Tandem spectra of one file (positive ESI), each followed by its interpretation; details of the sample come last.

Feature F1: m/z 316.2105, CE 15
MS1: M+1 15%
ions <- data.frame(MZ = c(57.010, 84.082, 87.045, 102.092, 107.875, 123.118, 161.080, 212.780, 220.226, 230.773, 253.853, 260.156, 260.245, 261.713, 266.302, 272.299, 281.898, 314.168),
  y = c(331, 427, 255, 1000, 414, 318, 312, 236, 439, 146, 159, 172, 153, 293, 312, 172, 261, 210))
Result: By mass alone: 123.118 C9H15+, 87.045 C4H7O2+, 84.082 C5H10N+. Possible markers: 84.082 (lysine or pipecolate immonium). Formula: undetermined. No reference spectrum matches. tR 706 s.

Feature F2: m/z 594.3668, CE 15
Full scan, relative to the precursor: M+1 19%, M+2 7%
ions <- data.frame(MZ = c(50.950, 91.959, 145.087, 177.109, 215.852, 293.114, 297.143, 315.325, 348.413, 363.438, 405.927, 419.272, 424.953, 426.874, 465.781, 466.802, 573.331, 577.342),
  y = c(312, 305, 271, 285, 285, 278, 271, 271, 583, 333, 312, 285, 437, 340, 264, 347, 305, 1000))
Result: Mass differences fit NH3 to 577.342. Formula: undetermined. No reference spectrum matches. tR 1168 s.

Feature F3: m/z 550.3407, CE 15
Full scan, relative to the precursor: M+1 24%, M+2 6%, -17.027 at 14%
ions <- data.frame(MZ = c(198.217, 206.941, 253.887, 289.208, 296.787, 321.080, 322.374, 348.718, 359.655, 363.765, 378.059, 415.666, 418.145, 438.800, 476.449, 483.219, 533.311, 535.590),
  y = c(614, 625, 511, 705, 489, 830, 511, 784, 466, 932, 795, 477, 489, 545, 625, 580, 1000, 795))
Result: Mass differences fit NH3 to 533.311. Formula: undetermined. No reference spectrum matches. tR 1106 s.

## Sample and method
MS platform: Waters SYNAPT G2-S
